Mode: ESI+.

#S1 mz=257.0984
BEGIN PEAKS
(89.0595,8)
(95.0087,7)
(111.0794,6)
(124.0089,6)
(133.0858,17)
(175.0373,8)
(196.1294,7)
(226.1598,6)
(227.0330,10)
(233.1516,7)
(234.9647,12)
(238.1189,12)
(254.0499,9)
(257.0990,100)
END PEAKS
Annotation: Low-mass fragments fit 89.0595 C4H9O2+. Possible markers: 89.0595 (polyethylene glycol unit). It comes off at 2.1 min.

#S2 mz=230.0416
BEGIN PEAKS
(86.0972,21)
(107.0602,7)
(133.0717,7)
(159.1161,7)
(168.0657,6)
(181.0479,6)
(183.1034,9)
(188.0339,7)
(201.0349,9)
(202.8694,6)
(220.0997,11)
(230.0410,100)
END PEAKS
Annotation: Best ion formula, uncertain: C10H9NNaO4+. Another ion of the same compound would help confirm this. It comes off at 2.0 min.

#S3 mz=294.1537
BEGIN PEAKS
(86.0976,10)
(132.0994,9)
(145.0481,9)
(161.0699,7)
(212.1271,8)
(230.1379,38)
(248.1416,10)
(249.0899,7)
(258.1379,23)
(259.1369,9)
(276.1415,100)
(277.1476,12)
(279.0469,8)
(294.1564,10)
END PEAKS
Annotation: Likely formula C12H23NO7 ([M+H]+, ion C12H24NO7+). It comes off at 0.5 min.

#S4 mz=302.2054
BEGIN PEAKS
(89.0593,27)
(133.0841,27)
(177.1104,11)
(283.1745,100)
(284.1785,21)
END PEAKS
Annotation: Reads as magnesium adduct ion (MgC16H31O2Na+). Confidence 0.53. It comes off at 2.1 min.

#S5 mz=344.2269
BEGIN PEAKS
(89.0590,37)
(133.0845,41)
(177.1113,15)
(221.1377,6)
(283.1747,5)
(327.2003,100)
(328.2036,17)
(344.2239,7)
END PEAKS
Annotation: Likely heptaethylene glycol, OCCOCCOCCOCCOCCOCCOCCO (C14H30O8, [M+NH4]+). Likely class: Organooxygen compounds. This scan alone may not settle the call. Confidence 0.89. It comes off at 2.3 min.
Peak formulas, by exact mass: m/z 344.2239 C14H34NO8+ (precursor); m/z 327.2003 C14H31O8+ (loss of NH3); m/z 283.1747 C12H27O7+ (piece *OCCOCCOCCOCCOCCOCCO); m/z 177.1113 C8H17O4+ (piece *CCOCCOCCOCCO); m/z 89.0590 C4H9O2+ (piece *CCOCCO)
Possible structures for C14H30O8 [M+NH4]+ (probability): heptaethylene glycol, OCCOCCOCCOCCOCCOCCOCCO, p=0.89; something else, p=0.11

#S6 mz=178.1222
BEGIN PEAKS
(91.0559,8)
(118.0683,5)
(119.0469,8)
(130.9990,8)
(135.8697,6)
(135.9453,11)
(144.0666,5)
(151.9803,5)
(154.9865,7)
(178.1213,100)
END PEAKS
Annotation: Best ion formula, uncertain: C11H16NO+. It comes off at 1.9 min.

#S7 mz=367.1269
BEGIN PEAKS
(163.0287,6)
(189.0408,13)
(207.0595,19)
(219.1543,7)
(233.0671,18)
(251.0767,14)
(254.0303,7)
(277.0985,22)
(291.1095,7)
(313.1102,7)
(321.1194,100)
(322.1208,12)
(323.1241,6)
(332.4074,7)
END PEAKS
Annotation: Best ion formula, uncertain: C20H19N2O5+. This scan alone may not settle the call. It comes off at 2.1 min.

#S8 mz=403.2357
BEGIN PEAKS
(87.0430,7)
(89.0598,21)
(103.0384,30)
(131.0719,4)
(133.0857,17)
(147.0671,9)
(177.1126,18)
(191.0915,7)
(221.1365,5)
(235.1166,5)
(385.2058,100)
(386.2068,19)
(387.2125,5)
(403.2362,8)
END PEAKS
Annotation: Reads as magnesium adduct ion (MgC14H36N4O6Na+). Confidence 0.73. It comes off at 2.5 min.

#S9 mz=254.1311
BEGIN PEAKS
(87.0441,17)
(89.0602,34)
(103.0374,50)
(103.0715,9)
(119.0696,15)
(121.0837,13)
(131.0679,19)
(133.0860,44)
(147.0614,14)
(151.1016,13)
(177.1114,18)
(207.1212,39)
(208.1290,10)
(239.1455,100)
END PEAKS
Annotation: No confident match or formula. It comes off at 1.8 min.

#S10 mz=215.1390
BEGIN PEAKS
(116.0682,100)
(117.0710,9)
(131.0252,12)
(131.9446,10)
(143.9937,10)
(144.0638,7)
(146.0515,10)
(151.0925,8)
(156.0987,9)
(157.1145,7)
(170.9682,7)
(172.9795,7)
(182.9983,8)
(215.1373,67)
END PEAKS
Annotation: The ion is C10H19N2O3+. This scan alone may not settle the call. Much of the strong signal is not assigned to this ion. It comes off at 0.7 min.

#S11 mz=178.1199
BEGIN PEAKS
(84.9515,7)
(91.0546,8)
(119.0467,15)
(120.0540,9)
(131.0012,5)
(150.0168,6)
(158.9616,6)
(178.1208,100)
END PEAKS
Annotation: Likely formula C9H17NO ([M+Na]+, ion C9H17NNaO+). This scan alone may not settle the call. Confidence 0.72. It comes off at 1.9 min.
Peak formulas, by exact mass: m/z 178.1208 C9H17NNaO+ (precursor); m/z 119.0467 C6H8NaO+ (loss of C3H9N); m/z 91.0546 C7H7+ (loss of C2H10NNaO)

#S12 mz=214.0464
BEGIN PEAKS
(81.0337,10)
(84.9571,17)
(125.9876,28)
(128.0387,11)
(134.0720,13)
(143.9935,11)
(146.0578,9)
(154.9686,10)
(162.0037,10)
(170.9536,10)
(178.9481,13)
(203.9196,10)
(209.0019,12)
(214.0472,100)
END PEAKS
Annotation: The ion is C10H9NNaO3+. Another ion of the same compound would help confirm this. Much of the strong signal is not assigned to this ion. It comes off at 2.4 min.

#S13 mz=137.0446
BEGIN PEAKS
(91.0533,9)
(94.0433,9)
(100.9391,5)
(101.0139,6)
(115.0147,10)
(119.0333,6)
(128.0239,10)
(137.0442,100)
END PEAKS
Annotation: Likely formula C4H8O5 ([M+H]+, ion C4H9O5+). It comes off at 0.6 min.

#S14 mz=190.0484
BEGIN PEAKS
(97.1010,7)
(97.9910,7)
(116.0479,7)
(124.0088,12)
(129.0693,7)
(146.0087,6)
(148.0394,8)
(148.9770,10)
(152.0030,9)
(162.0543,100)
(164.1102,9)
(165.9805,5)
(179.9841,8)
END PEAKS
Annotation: Likely formula C10H7NO3 ([M+H]+, ion C10H8NO3+). This scan alone may not settle the call. Confidence 0.78. It comes off at 2.0 min.
Peak formulas, by exact mass: m/z 162.0543 C9H8NO2+ (loss of CO); m/z 148.0394 C8H6NO2+ (loss of C2H2O)
Possible structures for C10H7NO3 [M+H]+ (probability): Kynurenic acid, O=C(O)c1cc(=O)c2ccccc2[nH]1, p=0.12; something else, p=0.88

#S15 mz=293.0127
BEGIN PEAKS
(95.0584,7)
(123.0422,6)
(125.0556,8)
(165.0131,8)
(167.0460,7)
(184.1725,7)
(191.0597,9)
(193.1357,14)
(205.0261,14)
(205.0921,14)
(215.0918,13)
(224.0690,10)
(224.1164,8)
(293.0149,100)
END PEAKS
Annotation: The ion is C9H10N4NaO2S2+. Another ion of the same compound would help confirm this. It comes off at 2.5 min.

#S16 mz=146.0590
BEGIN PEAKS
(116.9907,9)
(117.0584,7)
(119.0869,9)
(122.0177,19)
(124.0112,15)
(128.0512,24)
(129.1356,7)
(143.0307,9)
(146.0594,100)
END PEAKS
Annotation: Best ion formula, uncertain: C9H8NO+. This scan alone may not settle the call. It comes off at 2.5 min.

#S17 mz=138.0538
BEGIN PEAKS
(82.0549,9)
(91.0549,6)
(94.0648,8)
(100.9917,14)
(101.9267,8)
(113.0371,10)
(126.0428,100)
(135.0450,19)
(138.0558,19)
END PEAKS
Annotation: Low-mass fragments fit 94.0648 C6H8N+, 91.0549 C7H7+. It comes off at 0.9 min.

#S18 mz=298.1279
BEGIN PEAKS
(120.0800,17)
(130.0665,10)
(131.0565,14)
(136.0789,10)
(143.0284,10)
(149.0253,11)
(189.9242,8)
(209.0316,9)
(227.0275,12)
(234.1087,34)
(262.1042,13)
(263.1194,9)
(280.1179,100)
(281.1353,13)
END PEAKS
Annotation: Likely formula C14H19NO6 ([M+H]+, ion C14H20NO6+). Confidence 0.71. It comes off at 0.8 min.
Peak formulas, by exact mass: m/z 280.1179 C14H18NO5+ (loss of H2O); m/z 120.0800 C8H10N+
Possible structures for C14H19NO6 [M+H]+ (probability): COc1ccc(C=NC2C(O)OC(CO)C(O)C2O)cc1, p=0.31; something else, p=0.69

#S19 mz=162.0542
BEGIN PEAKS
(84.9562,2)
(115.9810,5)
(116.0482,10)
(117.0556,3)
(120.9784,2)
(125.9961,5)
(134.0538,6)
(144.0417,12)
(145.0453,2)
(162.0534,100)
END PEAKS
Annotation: The ion is C9H8NO2+. This scan alone may not settle the call. It comes off at 2.0 min.

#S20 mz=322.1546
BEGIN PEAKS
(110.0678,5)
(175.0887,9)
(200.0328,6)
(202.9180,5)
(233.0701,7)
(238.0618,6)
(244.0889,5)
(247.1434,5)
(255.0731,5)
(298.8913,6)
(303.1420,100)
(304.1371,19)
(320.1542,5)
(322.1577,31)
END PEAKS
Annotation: Best ion formula, uncertain: C19H20N3O2+. It comes off at 2.0 min.

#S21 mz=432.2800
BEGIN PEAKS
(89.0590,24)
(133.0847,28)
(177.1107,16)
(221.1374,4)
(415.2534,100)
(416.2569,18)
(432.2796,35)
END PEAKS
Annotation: Likely Nonaethylene glycol, OCCOCCOCCOCCOCCOCCOCCOCCOCCO (C18H38O10, [M+NH4]+). Likely class: Organooxygen compounds. Confidence 0.87. It comes off at 2.6 min.
Peak formulas, by exact mass: m/z 432.2796 C18H42NO10+ (precursor); m/z 415.2534 C18H39O10+ (loss of NH3); m/z 221.1374 C10H21O5+ (piece *CCOCCOCCOCCOCCO); m/z 177.1107 C8H17O4+ (piece *CCOCCOCCOCCO); m/z 133.0847 C6H13O3+ (piece *CCOCCOCCO); m/z 89.0590 C4H9O2+ (piece *CCOCCO)
Possible structures for C18H38O10 [M+NH4]+ (probability): Nonaethylene glycol, OCCOCCOCCOCCOCCOCCOCCOCCOCCO, p=0.87; something else, p=0.13

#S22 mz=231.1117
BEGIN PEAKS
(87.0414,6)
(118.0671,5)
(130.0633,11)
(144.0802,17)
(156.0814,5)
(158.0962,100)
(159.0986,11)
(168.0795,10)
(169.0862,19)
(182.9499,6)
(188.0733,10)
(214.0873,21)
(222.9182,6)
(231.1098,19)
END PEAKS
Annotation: Likely formula C13H14N2O2 ([M+H]+, ion C13H15N2O2+). Confidence 0.84. It comes off at 2.2 min.
Peak formulas, by exact mass: m/z 231.1098 C13H15N2O2+ (precursor); m/z 168.0795 C12H10N+ (loss of CH5NO2); m/z 158.0962 C11H12N+ (loss of C2H3NO2); m/z 156.0814 C11H10N+ (loss of C2H5NO2); m/z 144.0802 C10H10N+ (loss of C3H5NO2)
Possible structures for C13H14N2O2 [M+H]+ (probability): Tetrahydroharman-3-carboxylic acid, CC1NC(C(=O)O)Cc2c1[nH]c1ccccc21, p=0.43; something else, p=0.57

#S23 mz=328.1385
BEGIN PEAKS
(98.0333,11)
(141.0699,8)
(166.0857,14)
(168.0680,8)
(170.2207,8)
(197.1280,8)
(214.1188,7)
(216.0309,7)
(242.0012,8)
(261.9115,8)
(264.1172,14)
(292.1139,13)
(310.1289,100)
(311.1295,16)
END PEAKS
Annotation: Likely formula C15H21NO7 ([M+H]+, ion C15H22NO7+). This scan alone may not settle the call. Confidence 0.74. It comes off at 0.7 min.
Peak formulas, by exact mass: m/z 310.1289 C15H20NO6+ (loss of H2O); m/z 166.0857 C9H12NO2+; m/z 141.0699 C11H9+

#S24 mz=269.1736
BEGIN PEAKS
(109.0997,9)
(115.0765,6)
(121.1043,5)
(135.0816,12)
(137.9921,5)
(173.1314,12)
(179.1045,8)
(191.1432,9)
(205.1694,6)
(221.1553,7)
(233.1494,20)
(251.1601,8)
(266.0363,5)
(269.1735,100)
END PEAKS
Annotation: The ion is C15H25O4+. This scan alone may not settle the call. It comes off at 2.4 min.

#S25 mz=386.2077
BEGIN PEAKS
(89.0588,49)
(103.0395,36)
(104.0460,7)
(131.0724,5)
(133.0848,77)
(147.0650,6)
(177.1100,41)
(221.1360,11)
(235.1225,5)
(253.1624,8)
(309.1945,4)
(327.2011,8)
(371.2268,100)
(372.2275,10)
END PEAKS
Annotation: Low-mass fragments fit 103.0395 C4H7O3+, 89.0588 C4H9O2+. Possible markers: 89.0588 (polyethylene glycol unit). It comes off at 2.5 min.

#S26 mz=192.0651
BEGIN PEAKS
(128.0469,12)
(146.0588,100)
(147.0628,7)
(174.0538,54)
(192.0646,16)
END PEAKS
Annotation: Likely (2-oxo-2,3-dihydro-1H-indol-3-yl)acetic acid, O=C(O)CC1C(O)=Nc2ccccc21 (C10H9NO3, [M+H]+). Likely class: Indoles and derivatives. Confidence 0.78. It comes off at 2.4 min.
Peak formulas, by exact mass: m/z 192.0646 C10H10NO3+ (precursor); m/z 174.0538 C10H8NO2+ (loss of H2O); m/z 146.0588 C9H8NO+ (loss of CH2O2)
Possible structures for C10H9NO3 [M+H]+ (probability): (2-oxo-2,3-dihydro-1H-indol-3-yl)acetic acid, O=C(O)CC1C(O)=Nc2ccccc21, p=0.78; 4-hydroxy-1,2-dihydroquinoline-2-carboxylic acid, O=C(O)C1C=C(O)c2ccccc2N1, p=0.03; something else, p=0.19

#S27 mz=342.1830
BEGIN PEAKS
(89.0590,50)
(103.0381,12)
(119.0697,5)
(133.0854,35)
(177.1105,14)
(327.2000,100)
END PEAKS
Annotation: Reads as magnesium adduct ion (MgC18H28N3S+). Confidence 0.64. It comes off at 2.4 min.

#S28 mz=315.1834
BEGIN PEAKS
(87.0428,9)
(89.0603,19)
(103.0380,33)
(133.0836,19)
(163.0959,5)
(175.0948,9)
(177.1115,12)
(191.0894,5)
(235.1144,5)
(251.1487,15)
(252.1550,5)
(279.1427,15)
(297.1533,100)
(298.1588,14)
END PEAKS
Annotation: Reads as magnesium adduct ion (MgC15H31O3S+). Confidence 0.50. It comes off at 2.2 min.

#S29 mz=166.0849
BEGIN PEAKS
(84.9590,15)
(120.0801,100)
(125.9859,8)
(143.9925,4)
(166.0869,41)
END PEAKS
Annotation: Precursor loses CH2O2 to 120.0801. Low-mass fragments fit 120.0801 C8H10N+. Possible markers: 120.0801 (phenylalanine immonium). It comes off at 0.6 min.

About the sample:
Organism or sample type: Homo sapiens
MS platform: maXis
Study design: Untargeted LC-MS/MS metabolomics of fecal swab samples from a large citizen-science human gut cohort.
Material: feces
Extract: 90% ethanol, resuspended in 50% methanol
Clinical group: healthy
Data set: AmericanGut3K dataset
Tags: Fecal
Accession: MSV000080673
